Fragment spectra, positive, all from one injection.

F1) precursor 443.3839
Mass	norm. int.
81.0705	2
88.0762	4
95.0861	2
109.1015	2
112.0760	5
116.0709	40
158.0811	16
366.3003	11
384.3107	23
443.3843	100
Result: Mass differences fit C3H9N to 384.3107. Tentative formulas, best first: C25H51N2O4+ 0.81. Top candidate: [M+H]+ of C25H50N2O4. Assuming C25H51N2O4+: main product ions: 384.3107 C22H42NO4+, 366.3003 C22H40NO3+, 158.0811 C7H12NO3+, 116.0709 C5H10NO2+, 112.0760 C6H10NO+, 109.1015 C8H13+, 95.0861 C7H11+, 88.0762 C4H10NO+, 81.0705 C6H9+. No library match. Retention time: 590 s.

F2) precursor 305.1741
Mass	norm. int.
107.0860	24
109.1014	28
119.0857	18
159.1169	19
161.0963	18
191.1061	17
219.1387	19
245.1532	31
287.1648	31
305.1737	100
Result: Ion formula C18H25O4+; adduct and structure open. (p = 1.00). Retention time: 537 s.
Assigned peaks: 107.0860 = C8H11+; 109.1014 = C8H13+; 119.0857 = C9H11+; 159.1169 = C12H15+; 161.0963 = C11H13O+; 191.1061 = C12H15O2+; 219.1387 = C14H19O2+; 287.1648 = C18H23O3+; 305.1737 = C18H25O4+ precursor

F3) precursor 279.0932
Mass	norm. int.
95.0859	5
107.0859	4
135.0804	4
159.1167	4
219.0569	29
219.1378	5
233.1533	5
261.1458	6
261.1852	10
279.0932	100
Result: Tentative composition C18H16OP+. Retention time: 506 s.

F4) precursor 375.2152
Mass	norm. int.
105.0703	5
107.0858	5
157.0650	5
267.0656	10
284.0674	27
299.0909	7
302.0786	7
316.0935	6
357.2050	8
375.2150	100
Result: Tentative composition C20H32NaO5+. This ion alone may not settle the call. (p = 0.67). Retention time: 537 s.
Assigned peaks: 105.0703 = C8H9+; 107.0858 = C8H11+; 157.0650 = C11H9O+; 357.2050 = C20H30NaO4+; 375.2150 = C20H32NaO5+ precursor

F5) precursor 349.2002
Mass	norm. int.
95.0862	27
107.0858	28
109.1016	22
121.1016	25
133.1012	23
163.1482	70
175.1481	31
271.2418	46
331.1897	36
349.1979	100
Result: Mass differences fit H2O to 331.1897. Low-mass fragments fit 163.1482 C12H19+, 133.1012 C10H13+, 121.1016 C9H13+, 109.1016 C8H13+, 107.0858 C8H11+, 95.0862 C7H11+. No formula scored well. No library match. Retention time: 526 s.

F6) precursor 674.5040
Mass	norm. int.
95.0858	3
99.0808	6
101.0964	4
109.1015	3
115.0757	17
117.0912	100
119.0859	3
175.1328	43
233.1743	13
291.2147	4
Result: Likely PPG (11), CC(O)COC(C)COC(C)COC(C)COC(C)COC(C)COC(C)COC(C)COC(C)COC(C)COC(C)CO (C33H68O12, [M+NH4]+). (p = 0.70). Retention time: 572 s.
Assigned peaks: 99.0808 = C6H11O+; 115.0757 = C6H11O2+; 117.0912 = C6H13O2+; 175.1328 = C9H19O3+; 233.1743 = C12H25O4+
Possible structures for C33H68O12 [M+NH4]+ (probability): PPG (11), CC(O)COC(C)COC(C)COC(C)COC(C)COC(C)COC(C)COC(C)COC(C)COC(C)COC(C)CO, p=70%; something else, p=30%

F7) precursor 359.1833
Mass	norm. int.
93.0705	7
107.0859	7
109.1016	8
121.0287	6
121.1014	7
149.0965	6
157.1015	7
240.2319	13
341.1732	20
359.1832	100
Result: Tentative composition C19H28NaO5+. This ion alone may not settle the call. (p = 0.60). Retention time: 500 s.
Assigned peaks: 93.0705 = C7H9+; 107.0859 = C8H11+; 109.1016 = C8H13+; 121.0287 = C7H5O2+; 121.1014 = C9H13+; 149.0965 = C10H13O+; 157.1015 = C12H13+; 341.1732 = C19H26NaO4+; 359.1832 = C19H28NaO5+ precursor

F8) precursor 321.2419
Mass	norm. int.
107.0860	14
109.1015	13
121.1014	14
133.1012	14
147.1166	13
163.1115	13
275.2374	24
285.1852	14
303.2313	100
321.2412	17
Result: Ion formula C20H33O3+; adduct and structure open. (p = 1.00). Retention time: 575 s.
Assigned peaks: 107.0860 = C8H11+; 109.1015 = C8H13+; 121.1014 = C9H13+; 133.1012 = C10H13+; 147.1166 = C11H15+; 163.1115 = C11H15O+; 275.2374 = C19H31O+; 321.2412 = C20H33O3+ precursor

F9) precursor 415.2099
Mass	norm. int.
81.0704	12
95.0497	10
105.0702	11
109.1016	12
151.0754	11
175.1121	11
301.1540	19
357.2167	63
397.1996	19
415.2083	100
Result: Mass differences fit H2O to 397.1996. Low-mass fragments fit 109.1016 C8H13+, 105.0702 C8H9+, 95.0497 C6H7O+, 81.0704 C6H9+. No formula scored well. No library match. Retention time: 507 s.

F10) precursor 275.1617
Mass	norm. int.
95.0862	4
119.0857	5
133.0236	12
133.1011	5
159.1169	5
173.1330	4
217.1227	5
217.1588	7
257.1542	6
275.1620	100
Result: Low-mass fragments fit 133.1011 C10H13+, 119.0857 C9H11+, 95.0862 C7H11+. No formula scored well. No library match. Retention time: 552 s.

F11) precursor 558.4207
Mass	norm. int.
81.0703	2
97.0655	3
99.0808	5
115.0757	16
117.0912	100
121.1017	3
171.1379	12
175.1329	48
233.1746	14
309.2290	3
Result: [M+NH4]+ of C27H56O10; best candidate, uncertain: PPG (9), CC(O)COC(C)COC(C)COC(C)COC(C)COC(C)COC(C)COC(C)COC(C)CO. (p = 0.66). Retention time: 509 s.
Assigned peaks: 99.0808 = C6H11O+; 115.0757 = C6H11O2+; 117.0912 = C6H13O2+; 171.1379 = C10H19O2+; 175.1329 = C9H19O3+; 233.1746 = C12H25O4+
Possible structures for C27H56O10 [M+NH4]+ (probability): PPG (9), CC(O)COC(C)COC(C)COC(C)COC(C)COC(C)COC(C)COC(C)COC(C)CO, p=66%; something else, p=34%

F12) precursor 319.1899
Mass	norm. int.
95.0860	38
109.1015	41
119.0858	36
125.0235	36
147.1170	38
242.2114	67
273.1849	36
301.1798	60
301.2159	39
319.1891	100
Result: Mass differences fit H2O to 301.1798, CH2O2 to 273.1849. Low-mass fragments fit 147.1170 C11H15+, 125.0235 C6H5O3+, 119.0858 C9H11+, 109.1015 C8H13+, 95.0860 C7H11+. No formula scored well. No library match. Retention time: 558 s.

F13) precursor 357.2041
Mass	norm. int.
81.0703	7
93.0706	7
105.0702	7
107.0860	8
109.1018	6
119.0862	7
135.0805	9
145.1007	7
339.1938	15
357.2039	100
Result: Tentative composition C20H30NaO4+. This ion alone may not settle the call. (p = 0.86). Retention time: 568 s.
Assigned peaks: 81.0703 = C6H9+; 93.0706 = C7H9+; 105.0702 = C8H9+; 107.0860 = C8H11+; 109.1018 = C8H13+; 119.0862 = C9H11+; 135.0805 = C9H11O+; 145.1007 = C11H13+; 339.1938 = C20H28NaO3+; 357.2039 = C20H30NaO4+ precursor

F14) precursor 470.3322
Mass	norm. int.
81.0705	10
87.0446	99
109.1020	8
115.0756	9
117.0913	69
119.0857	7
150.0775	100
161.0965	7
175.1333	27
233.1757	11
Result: Low-mass fragments fit 150.0775 C6H8N5+, 119.0857 C9H11+, 117.0913 C6H13O2+, 115.0756 C6H11O2+, 87.0446 C4H7O2+, 81.0705 C6H9+. No formula scored well. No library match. Retention time: 509 s.

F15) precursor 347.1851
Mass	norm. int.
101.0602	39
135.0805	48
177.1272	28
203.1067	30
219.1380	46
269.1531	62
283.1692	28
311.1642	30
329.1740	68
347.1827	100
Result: Mass differences fit 2 H2O to 311.1642, CH2O2 + H2O to 283.1692. Low-mass fragments fit 135.0805 C9H11O+, 101.0602 C5H9O2+. No formula scored well. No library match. Retention time: 565 s.

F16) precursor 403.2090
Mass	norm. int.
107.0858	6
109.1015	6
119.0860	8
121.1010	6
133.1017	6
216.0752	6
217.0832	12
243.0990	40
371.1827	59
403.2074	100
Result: Low-mass fragments fit 133.1017 C10H13+, 121.1010 C9H13+, 119.0860 C9H11+, 109.1015 C8H13+, 107.0858 C8H11+. Tentative formulas, best first: C21H30F3O4+ 0.19. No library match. Retention time: 568 s.

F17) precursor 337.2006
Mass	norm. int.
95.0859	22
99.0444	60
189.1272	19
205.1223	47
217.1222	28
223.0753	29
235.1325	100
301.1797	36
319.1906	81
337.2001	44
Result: C19H29O5+; most likely C19H28O5 as [M+H]+. No structure assigned. (p = 0.72). Retention time: 498 s.
Assigned peaks: 95.0859 = C7H11+; 99.0444 = C5H7O2+; 189.1272 = C13H17O+; 205.1223 = C13H17O2+; 217.1222 = C14H17O2+; 235.1325 = C14H19O3+; 301.1797 = C19H25O3+; 319.1906 = C19H27O4+; 337.2001 = C19H29O5+ precursor

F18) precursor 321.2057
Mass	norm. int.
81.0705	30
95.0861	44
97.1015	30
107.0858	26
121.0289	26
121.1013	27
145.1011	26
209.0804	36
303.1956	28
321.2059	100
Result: C19H29O4+; most likely C19H28O4 as [M+H]+. No structure assigned. (p = 0.84). Retention time: 532 s.
Assigned peaks: 81.0705 = C6H9+; 95.0861 = C7H11+; 97.1015 = C7H13+; 107.0858 = C8H11+; 121.0289 = C7H5O2+; 121.1013 = C9H13+; 145.1011 = C11H13+; 209.0804 = C11H13O4+; 303.1956 = C19H27O3+; 321.2059 = C19H29O4+ precursor

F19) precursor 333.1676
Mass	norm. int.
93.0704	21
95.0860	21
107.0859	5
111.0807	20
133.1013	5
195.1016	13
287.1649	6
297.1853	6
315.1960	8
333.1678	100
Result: Tentative composition C17H26NaO5+. (p = 0.72). Retention time: 551 s.
Assigned peaks: 93.0704 = C7H9+; 95.0860 = C7H11+; 107.0859 = C8H11+; 111.0807 = C7H11O+; 133.1013 = C10H13+; 195.1016 = C11H15O3+; 333.1678 = C17H26NaO5+ precursor

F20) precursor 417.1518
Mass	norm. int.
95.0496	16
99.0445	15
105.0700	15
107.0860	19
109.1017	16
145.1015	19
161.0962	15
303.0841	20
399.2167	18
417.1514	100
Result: Tentative composition C20H26NaO8+. (p = 0.87). Retention time: 505 s.
Assigned peaks: 95.0496 = C6H7O+; 99.0445 = C5H7O2+; 105.0700 = C8H9+; 107.0860 = C8H11+; 109.1017 = C8H13+; 145.1015 = C11H13+; 161.0962 = C11H13O+; 303.0841 = C14H16NaO6+; 417.1514 = C20H26NaO8+ precursor

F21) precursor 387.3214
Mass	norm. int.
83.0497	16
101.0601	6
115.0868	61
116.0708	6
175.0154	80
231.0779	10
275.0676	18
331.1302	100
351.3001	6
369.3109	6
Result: Ion formula C21H43N2O4+; adduct and structure open. Retention time: 569 s.

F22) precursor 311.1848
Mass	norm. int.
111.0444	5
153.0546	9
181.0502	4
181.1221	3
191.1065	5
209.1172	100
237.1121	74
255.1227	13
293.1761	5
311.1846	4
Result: C17H27O5+; most likely C17H26O5 as [M+H]+. No structure assigned. (p = 0.83). Retention time: 550 s.
Assigned peaks: 111.0444 = C6H7O2+; 153.0546 = C8H9O3+; 191.1065 = C12H15O2+; 209.1172 = C12H17O3+; 237.1121 = C13H17O4+; 255.1227 = C13H19O5+; 293.1761 = C17H25O4+; 311.1846 = C17H27O5+ precursor

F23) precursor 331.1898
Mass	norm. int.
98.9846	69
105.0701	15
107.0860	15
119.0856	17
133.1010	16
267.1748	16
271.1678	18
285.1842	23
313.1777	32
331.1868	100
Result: Mass differences fit CH2O2 to 285.1842, CH2O2 + H2O to 267.1748. Low-mass fragments fit 133.1010 C10H13+, 119.0856 C9H11+, 107.0860 C8H11+, 105.0701 C8H9+. No formula scored well. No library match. Retention time: 559 s.

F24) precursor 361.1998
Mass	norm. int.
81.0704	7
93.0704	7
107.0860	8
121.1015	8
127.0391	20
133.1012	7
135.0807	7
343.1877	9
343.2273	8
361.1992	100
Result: Low-mass fragments fit 135.0807 C9H11O+, 133.1012 C10H13+, 127.0391 C6H7O3+, 121.1015 C9H13+, 107.0860 C8H11+, 93.0704 C7H9+, 81.0704 C6H9+. No formula scored well. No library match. Retention time: 510 s.

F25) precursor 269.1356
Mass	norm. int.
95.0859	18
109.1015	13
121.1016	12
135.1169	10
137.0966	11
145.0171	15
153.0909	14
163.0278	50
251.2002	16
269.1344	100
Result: Low-mass fragments fit 109.1015 C8H13+, 95.0859 C7H11+. No formula scored well. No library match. Retention time: 547 s.

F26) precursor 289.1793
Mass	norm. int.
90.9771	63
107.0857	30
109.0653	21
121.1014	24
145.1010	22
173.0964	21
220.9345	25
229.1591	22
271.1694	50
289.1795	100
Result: Ion formula C18H25O3+; adduct and structure open. (p = 0.98). Retention time: 525 s.
Assigned peaks: 107.0857 = C8H11+; 109.0653 = C7H9O+; 121.1014 = C9H13+; 145.1010 = C11H13+; 173.0964 = C12H13O+; 229.1591 = C16H21O+; 271.1694 = C18H23O2+; 289.1795 = C18H25O3+ precursor

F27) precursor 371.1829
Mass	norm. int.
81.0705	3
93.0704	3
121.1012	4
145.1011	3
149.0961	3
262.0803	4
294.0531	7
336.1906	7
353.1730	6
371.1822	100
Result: Tentative composition C20H28NaO5+. (p = 0.84). Retention time: 538 s.
Assigned peaks: 81.0705 = C6H9+; 93.0704 = C7H9+; 121.1012 = C9H13+; 145.1011 = C11H13+; 149.0961 = C10H13O+; 353.1730 = C20H26NaO4+; 371.1822 = C20H28NaO5+ precursor

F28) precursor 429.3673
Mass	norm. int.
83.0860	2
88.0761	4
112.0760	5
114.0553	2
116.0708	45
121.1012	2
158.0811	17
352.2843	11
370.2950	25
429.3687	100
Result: Tentative composition C24H49N2O4+. Likely class: Carboxylic acids and derivatives. (p = 0.69). Retention time: 577 s.
Assigned peaks: 83.0860 = C6H11+; 88.0761 = C4H10NO+; 112.0760 = C6H10NO+; 116.0708 = C5H10NO2+; 158.0811 = C7H12NO3+; 352.2843 = C21H38NO3+; 370.2950 = C21H40NO4+; 429.3687 = C24H49N2O4+ precursor

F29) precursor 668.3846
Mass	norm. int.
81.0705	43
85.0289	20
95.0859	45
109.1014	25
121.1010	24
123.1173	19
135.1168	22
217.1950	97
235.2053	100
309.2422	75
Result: Tentative composition C31H58NO14+. Retention time: 557 s.
Assigned peaks: 81.0705 = C6H9+; 85.0289 = C4H5O2+; 95.0859 = C7H11+; 109.1014 = C8H13+; 121.1010 = C9H13+; 123.1173 = C9H15+; 135.1168 = C10H15+; 217.1950 = C16H25+; 235.2053 = C16H27O+; 309.2422 = C19H33O3+

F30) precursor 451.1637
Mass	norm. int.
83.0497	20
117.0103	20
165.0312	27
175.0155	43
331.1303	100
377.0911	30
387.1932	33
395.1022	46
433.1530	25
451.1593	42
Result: Tentative composition C19H33O8P2+. (p = 0.61). Retention time: 498 s.
Assigned peaks: 83.0497 = C5H7O+; 165.0312 = C5H10O4P+; 175.0155 = C6H8O4P+; 377.0911 = C15H23O7P2+; 395.1022 = C15H25O8P2+

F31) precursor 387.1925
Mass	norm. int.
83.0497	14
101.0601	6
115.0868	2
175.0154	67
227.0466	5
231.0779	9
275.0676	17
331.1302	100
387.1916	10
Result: Tentative composition C21H27N2O5+. (p = 0.75). Retention time: 572 s.
Assigned peaks: 83.0497 = C5H7O+; 101.0601 = C5H9O2+; 227.0466 = C12H7N2O3+; 231.0779 = C12H11N2O3+; 275.0676 = C13H11N2O5+; 331.1302 = C17H19N2O5+; 387.1916 = C21H27N2O5+ precursor

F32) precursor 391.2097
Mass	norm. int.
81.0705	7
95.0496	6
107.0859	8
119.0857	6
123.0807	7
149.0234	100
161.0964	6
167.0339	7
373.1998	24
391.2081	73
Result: Mass differences fit H2O to 373.1998. Low-mass fragments fit 123.0807 C8H11O+, 119.0857 C9H11+, 107.0859 C8H11+, 95.0496 C6H7O+, 81.0705 C6H9+. No formula scored well. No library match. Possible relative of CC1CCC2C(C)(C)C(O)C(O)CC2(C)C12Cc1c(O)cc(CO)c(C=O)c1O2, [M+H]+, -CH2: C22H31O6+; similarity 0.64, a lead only. Retention time: 507 s.

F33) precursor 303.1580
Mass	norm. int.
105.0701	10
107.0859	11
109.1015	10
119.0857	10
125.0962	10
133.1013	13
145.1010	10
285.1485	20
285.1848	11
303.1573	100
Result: Mass differences fit H2O to 285.1485. Low-mass fragments fit 145.1010 C11H13+, 133.1013 C10H13+, 125.0962 C8H13O+, 119.0857 C9H11+, 109.1015 C8H13+, 107.0859 C8H11+, 105.0701 C8H9+. No formula scored well. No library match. Retention time: 514 s.

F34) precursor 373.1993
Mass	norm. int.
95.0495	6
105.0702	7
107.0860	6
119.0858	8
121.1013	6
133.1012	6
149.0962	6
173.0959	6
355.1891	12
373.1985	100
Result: Mass differences fit H2O to 355.1891. Low-mass fragments fit 149.0962 C10H13O+, 133.1012 C10H13+, 121.1013 C9H13+, 119.0858 C9H11+, 107.0860 C8H11+, 105.0702 C8H9+, 95.0495 C6H7O+. No formula scored well. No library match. Retention time: 528 s.

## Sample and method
Source given for the study: environmental samples
Mass spectrometer: Q Exactive
Preparation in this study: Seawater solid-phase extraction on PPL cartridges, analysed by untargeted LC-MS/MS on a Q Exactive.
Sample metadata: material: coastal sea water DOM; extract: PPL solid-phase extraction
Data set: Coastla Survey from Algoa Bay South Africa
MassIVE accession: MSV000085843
